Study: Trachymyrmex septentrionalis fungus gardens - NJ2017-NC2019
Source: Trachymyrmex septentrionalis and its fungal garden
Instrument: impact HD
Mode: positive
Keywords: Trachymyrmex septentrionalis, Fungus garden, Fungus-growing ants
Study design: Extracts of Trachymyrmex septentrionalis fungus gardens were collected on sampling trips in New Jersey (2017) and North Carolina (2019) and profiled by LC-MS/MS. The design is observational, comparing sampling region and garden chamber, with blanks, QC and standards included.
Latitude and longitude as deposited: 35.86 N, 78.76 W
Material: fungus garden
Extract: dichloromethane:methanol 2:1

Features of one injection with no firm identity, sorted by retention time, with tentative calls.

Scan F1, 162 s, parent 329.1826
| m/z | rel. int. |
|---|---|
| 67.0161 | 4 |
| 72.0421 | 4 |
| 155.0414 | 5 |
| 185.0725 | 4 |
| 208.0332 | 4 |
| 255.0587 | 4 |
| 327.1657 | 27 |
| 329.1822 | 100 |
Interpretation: Ranked ion formulas (unconfirmed): C14H25N4O5+, score 0.17.

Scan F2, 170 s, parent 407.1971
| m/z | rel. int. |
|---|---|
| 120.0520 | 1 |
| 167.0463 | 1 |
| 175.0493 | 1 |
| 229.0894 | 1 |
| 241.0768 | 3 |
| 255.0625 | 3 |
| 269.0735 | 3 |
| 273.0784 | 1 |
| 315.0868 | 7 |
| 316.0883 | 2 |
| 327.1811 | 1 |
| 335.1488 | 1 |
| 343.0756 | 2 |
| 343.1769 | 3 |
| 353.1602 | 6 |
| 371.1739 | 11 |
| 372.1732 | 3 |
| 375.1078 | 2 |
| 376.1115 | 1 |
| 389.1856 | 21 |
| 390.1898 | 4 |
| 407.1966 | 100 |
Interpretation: Fragments: 389.1856 C24H25N2O3+, 175.0493 C9H7N2O2+. Best ion formula, uncertain: C24H27N2O4+.

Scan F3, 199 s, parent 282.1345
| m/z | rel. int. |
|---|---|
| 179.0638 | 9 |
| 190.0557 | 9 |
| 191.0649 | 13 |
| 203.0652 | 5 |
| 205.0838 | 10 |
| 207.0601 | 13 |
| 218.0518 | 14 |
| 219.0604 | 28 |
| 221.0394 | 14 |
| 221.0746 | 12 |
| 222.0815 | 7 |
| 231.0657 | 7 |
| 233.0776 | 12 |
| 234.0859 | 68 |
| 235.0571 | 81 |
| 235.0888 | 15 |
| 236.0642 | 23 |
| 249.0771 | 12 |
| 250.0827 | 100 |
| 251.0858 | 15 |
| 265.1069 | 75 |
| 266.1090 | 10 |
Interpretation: Best ion formula, uncertain: C14H20NO5+. Some main peaks are unassigned, so the spectrum may be mixed.

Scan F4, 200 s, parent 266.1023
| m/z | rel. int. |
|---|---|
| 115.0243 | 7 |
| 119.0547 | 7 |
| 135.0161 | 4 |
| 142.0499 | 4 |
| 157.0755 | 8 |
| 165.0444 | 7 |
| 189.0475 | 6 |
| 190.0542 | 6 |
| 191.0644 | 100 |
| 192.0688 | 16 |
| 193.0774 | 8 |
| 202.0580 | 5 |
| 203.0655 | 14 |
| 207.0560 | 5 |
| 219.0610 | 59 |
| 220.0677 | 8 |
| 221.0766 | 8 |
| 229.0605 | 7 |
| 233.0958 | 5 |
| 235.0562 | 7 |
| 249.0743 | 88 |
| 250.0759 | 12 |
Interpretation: Precursor loses NH3 to 249.0743. Small ions: 157.0755 C10H9N2+.

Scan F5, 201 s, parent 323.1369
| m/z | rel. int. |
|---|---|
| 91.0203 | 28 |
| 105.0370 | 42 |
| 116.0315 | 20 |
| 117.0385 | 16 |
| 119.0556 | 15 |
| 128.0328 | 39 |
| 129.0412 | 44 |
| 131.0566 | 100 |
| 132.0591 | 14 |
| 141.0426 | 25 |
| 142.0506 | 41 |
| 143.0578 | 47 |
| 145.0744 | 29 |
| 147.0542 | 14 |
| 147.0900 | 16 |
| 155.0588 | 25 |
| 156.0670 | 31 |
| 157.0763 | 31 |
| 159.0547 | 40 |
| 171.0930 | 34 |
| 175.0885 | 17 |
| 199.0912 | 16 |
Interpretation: Small ions: 157.0763 C10H9N2+.

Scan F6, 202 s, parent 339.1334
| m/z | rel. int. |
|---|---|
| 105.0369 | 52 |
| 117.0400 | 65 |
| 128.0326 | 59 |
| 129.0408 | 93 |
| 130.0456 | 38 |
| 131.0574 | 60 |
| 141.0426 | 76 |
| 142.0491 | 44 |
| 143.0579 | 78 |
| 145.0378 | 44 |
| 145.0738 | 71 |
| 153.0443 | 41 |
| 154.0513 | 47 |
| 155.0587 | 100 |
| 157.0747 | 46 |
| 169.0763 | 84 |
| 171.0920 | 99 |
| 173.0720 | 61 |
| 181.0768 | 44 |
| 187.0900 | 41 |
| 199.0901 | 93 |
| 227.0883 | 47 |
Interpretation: Small ions: 171.0920 C11H11N2+, 169.0763 C11H9N2+.

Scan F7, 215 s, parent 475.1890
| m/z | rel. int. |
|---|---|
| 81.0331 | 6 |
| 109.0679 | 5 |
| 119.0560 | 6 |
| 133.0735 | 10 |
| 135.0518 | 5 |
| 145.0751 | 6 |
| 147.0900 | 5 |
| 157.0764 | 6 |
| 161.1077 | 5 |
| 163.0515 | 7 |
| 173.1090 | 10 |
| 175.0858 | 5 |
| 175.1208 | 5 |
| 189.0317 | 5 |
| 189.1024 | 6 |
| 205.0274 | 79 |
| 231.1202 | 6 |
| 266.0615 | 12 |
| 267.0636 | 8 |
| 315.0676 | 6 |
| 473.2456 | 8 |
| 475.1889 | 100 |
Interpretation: Small ions: 161.1077 C10H13N2+, 157.0764 C10H9N2+, 81.0331 C5H5O+.

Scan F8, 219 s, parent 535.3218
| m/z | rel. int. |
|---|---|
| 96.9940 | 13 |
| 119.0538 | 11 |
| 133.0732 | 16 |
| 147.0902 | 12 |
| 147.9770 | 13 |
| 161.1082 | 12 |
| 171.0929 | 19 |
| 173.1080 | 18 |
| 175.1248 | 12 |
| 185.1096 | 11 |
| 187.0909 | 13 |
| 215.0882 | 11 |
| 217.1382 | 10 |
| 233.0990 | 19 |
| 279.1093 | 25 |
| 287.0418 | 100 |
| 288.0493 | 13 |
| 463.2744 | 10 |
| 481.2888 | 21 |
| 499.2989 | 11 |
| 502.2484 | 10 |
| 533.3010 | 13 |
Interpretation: Precursor loses 2 H2O to 499.2989, 3 H2O to 481.2888.

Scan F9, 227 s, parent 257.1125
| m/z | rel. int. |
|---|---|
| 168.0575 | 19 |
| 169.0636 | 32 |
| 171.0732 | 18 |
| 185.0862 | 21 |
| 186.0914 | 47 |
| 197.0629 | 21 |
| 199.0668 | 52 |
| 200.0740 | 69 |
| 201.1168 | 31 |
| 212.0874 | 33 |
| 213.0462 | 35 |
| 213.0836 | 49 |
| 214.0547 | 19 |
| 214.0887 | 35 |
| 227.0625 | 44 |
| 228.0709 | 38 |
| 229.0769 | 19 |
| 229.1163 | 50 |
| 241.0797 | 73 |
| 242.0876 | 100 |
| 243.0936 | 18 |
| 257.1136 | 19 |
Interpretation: Precursor loses CO to 229.1163.

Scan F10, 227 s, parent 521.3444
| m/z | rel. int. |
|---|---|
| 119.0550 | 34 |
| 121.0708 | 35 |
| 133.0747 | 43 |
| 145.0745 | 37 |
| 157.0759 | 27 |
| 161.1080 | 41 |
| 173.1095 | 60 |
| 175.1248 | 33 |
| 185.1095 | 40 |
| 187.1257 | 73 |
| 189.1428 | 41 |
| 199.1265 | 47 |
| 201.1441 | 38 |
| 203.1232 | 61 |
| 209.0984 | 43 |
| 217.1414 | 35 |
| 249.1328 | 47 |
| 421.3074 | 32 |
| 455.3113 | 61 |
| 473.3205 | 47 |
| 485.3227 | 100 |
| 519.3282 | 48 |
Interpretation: Precursor loses 2 H2O to 485.3227. Small ions: 157.0759 C10H9N2+.

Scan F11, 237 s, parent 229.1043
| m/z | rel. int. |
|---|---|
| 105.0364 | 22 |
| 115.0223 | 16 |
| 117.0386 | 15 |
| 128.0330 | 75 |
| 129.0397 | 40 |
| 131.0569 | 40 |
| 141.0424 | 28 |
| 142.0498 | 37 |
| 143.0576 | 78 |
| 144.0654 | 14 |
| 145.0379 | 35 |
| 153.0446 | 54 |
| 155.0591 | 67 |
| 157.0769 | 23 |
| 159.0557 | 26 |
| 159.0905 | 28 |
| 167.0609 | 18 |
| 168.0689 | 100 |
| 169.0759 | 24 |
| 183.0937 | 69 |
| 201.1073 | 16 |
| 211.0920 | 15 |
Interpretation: Not annotated.

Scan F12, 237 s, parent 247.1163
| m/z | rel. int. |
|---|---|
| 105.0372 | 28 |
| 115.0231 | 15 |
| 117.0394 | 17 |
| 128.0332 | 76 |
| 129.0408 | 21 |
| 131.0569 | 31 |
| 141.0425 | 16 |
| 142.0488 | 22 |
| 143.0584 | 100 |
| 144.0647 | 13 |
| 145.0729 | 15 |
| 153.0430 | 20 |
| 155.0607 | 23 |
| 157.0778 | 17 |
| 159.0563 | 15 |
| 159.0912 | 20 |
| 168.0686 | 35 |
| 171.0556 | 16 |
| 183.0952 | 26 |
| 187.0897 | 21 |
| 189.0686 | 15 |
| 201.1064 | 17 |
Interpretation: Unassigned.

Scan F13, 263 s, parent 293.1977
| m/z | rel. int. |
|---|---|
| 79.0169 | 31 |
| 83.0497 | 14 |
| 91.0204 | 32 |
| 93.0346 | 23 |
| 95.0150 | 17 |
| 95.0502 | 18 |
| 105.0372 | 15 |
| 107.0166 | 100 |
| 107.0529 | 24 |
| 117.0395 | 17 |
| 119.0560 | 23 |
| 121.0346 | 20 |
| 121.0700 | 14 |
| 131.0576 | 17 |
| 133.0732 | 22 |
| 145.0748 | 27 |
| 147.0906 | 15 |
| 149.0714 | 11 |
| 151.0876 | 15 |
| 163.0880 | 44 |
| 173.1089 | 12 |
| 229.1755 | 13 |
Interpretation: Not annotated.

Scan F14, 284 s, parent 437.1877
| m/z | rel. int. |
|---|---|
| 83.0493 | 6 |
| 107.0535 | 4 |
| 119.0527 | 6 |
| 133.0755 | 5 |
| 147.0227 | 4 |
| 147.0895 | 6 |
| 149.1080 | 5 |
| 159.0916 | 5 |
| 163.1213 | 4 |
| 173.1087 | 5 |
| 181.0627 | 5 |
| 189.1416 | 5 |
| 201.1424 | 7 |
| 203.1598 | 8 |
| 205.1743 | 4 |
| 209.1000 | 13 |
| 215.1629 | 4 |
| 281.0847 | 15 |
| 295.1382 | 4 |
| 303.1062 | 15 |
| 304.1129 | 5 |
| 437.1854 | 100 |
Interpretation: Small ions: 159.0916 C10H11N2+, 83.0493 C5H7O+. Often a marker: 159.0916 (tryptophan immonium); isomers are possible.

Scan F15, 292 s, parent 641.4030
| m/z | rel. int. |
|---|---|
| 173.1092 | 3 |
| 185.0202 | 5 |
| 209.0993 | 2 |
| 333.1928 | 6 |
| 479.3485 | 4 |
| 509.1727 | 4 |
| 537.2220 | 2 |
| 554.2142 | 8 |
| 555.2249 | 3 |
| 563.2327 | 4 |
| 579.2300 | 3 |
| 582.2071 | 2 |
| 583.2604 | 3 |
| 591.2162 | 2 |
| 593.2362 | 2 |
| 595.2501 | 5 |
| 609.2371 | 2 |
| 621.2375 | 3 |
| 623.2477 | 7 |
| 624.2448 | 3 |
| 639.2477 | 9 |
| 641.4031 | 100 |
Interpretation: Best ion formula, uncertain: C36H58NaO8+.

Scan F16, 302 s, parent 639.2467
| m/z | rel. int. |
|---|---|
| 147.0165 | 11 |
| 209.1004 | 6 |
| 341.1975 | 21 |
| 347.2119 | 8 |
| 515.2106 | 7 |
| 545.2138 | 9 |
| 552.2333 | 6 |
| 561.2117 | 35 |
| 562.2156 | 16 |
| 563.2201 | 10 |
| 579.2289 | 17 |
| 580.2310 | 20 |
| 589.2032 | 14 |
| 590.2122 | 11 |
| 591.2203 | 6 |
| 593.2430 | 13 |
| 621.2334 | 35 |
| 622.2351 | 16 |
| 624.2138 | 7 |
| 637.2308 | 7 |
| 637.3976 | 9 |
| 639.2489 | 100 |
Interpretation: Ranked ion formulas (unconfirmed): C30H40N4NaO8S+, score 0.09.

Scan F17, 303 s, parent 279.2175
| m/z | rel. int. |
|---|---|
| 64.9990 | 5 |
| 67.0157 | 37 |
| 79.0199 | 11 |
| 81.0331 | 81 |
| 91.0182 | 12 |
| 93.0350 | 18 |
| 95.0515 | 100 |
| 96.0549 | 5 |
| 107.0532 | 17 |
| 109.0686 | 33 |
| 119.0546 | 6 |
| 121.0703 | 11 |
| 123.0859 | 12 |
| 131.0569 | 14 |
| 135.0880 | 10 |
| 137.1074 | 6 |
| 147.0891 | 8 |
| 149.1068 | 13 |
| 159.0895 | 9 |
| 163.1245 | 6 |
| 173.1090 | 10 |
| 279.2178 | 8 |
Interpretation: Small ions: 149.1068 C9H13N2+, 137.1074 C8H13N2+.

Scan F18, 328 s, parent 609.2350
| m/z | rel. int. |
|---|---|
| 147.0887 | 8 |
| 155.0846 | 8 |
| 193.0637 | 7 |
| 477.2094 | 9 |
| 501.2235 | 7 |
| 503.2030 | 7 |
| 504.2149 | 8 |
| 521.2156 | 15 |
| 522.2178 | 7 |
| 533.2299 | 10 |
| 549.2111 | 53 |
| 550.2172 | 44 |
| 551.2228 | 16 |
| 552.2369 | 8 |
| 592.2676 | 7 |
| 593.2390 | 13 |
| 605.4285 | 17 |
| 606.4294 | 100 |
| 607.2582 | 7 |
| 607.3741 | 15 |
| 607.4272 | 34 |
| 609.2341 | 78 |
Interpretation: No confident match or formula.

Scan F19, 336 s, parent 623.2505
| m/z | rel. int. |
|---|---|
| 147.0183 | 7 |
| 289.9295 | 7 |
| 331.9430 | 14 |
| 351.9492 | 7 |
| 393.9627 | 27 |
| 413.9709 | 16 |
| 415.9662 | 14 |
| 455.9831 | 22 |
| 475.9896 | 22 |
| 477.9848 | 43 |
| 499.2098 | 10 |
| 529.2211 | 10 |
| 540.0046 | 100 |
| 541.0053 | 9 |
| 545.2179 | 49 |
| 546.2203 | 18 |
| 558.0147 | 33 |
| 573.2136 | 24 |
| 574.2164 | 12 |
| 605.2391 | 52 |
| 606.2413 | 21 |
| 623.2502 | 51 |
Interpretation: Assigned ions: 605.2391 C35H33N4O6+, 573.2136 C34H29N4O5+, 545.2179 C33H29N4O4+. Ion C35H35N4O7+, likely [M+H]+ of C35H34N4O7; structure open.

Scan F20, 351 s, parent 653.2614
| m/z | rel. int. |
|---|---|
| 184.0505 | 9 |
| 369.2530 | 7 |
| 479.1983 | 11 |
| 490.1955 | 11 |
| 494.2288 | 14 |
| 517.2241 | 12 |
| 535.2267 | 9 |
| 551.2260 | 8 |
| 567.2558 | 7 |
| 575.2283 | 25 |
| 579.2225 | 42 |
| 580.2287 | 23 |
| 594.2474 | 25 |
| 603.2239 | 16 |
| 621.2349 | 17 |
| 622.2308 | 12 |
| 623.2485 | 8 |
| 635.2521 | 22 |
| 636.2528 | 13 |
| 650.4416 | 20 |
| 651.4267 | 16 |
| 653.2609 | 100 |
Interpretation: Precursor loses CH2O to 623.2485, CH4O to 621.2349.

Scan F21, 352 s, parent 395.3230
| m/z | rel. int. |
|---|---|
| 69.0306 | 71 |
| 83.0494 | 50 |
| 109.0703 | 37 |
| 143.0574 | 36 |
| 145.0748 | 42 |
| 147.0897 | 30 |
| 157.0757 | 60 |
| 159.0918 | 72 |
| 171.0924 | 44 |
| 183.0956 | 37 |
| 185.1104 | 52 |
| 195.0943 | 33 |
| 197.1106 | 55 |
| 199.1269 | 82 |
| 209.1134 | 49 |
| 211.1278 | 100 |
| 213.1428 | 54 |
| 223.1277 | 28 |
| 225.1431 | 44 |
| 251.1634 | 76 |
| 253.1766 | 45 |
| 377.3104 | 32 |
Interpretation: Small ions: 159.0918 C10H11N2+, 157.0757 C10H9N2+, 83.0494 C5H7O+. Often a marker: 159.0918 (tryptophan immonium); isomers are possible.

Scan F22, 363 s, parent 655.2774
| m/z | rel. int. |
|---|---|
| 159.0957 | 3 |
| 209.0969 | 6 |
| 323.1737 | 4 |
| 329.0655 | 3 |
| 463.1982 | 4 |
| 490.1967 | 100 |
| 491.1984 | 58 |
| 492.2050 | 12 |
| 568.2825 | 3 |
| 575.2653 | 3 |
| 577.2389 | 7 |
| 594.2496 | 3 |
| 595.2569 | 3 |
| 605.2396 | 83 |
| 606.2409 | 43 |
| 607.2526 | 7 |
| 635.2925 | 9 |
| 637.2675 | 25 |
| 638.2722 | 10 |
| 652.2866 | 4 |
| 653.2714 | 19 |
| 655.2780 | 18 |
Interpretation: Fragment formulas: 605.2396 C35H33N4O6+, 490.1967 C27H28N3O6+. Best ion formula, uncertain: C36H39N4O8+.
